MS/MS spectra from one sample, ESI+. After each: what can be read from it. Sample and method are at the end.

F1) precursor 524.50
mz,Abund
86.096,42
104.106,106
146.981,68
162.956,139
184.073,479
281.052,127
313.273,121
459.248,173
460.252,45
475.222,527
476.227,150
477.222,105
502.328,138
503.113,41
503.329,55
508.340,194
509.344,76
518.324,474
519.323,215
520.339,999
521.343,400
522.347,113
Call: Likely siloxane background ion. This scan alone may not settle the call. Confidence 0.93. Retention time: 17.2 min.

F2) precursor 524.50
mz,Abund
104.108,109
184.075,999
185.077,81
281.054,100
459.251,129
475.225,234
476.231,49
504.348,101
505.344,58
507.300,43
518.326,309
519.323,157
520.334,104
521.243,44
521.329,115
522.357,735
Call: Likely siloxane background ion. This scan alone may not settle the call. Confidence 0.93. Retention time: 17.7 min.

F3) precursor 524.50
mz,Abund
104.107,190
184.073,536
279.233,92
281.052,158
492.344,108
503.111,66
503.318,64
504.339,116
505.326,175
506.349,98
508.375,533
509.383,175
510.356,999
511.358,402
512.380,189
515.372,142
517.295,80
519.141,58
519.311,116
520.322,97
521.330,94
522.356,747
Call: Likely siloxane background ion. This scan alone may not settle the call. Confidence 0.93. Retention time: 18.4 min.

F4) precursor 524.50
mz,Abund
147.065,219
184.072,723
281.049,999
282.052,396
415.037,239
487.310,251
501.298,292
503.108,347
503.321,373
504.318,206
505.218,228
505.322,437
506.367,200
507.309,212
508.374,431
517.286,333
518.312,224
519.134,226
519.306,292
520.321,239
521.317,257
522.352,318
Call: Likely siloxane background ion. This scan alone may not settle the call. Confidence 0.93. Retention time: 19.0 min.

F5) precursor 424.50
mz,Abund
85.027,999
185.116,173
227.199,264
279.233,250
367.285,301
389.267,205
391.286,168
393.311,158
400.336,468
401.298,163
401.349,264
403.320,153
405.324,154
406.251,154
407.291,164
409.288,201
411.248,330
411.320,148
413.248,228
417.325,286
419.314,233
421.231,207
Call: Likely siloxane background ion. This scan alone may not settle the call. Confidence 0.93. Retention time: 19.0 min.

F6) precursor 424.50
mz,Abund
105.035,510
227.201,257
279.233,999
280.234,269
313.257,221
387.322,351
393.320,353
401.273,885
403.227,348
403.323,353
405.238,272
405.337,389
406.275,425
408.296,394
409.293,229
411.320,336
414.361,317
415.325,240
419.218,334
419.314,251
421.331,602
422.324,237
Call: Likely siloxane background ion. This scan alone may not settle the call. Confidence 0.93. Retention time: 19.5 min.

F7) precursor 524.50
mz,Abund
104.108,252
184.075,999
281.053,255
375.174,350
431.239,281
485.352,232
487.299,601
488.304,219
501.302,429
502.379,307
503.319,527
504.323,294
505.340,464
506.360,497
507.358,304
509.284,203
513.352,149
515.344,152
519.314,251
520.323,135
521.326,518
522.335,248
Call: Likely siloxane background ion. This scan alone may not settle the call. Confidence 0.93. Retention time: 19.8 min.

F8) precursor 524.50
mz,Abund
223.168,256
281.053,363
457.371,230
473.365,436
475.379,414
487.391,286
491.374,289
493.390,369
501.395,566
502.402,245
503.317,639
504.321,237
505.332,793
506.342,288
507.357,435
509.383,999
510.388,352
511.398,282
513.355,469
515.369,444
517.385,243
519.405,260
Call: Likely siloxane background ion. This scan alone may not settle the call. Confidence 0.93. Retention time: 21.0 min.

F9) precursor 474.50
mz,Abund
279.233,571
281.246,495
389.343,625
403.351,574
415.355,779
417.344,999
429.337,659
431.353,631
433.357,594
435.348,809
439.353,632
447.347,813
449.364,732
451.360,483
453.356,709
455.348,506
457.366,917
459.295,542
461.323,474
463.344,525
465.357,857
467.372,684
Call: Likely siloxane background ion. This scan alone may not settle the call. Confidence 0.93. Retention time: 21.1 min.

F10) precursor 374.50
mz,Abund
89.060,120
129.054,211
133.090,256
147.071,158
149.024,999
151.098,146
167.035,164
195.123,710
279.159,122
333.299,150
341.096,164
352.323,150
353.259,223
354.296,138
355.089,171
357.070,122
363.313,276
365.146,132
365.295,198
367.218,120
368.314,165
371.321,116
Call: Likely siloxane background ion. This scan alone may not settle the call. Confidence 0.93. Retention time: 21.3 min.

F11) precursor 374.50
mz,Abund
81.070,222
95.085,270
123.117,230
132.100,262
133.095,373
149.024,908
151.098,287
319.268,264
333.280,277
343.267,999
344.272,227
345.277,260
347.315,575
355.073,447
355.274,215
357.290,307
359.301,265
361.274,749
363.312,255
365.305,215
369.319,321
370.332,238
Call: Likely siloxane background ion. This scan alone may not settle the call. Confidence 0.93. Retention time: 22.6 min.

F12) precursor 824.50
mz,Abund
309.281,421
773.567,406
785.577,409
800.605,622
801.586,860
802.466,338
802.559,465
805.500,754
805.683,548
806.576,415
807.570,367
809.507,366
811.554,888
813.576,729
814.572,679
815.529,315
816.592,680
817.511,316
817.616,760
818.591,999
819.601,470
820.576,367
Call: Likely siloxane background ion. This scan alone may not settle the call. Confidence 0.93. Retention time: 22.8 min.

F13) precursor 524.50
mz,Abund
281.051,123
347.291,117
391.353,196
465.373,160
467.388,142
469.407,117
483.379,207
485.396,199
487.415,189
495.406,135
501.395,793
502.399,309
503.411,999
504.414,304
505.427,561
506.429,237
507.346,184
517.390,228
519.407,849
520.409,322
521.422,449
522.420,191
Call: Likely siloxane background ion. This scan alone may not settle the call. Confidence 0.93. Retention time: 23.0 min.

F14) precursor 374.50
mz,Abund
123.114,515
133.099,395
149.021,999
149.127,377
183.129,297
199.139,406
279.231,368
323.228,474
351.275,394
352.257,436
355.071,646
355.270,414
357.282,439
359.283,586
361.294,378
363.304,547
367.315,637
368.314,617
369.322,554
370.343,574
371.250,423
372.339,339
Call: Likely siloxane background ion. This scan alone may not settle the call. Confidence 0.93. Retention time: 23.1 min.

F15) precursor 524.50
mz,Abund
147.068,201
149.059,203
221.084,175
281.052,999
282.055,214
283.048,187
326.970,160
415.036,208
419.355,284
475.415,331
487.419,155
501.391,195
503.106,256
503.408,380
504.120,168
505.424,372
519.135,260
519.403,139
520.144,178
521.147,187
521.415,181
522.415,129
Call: Likely siloxane background ion. This scan alone may not settle the call. Confidence 0.93. Retention time: 27.0 min.

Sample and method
Species: Homo sapiens
Mass spectrometer: TripleTOF 5600+
This injection: material: serum; method: SWATH positive mode; clinical group: NASH with hepatocellular carcinoma
Study: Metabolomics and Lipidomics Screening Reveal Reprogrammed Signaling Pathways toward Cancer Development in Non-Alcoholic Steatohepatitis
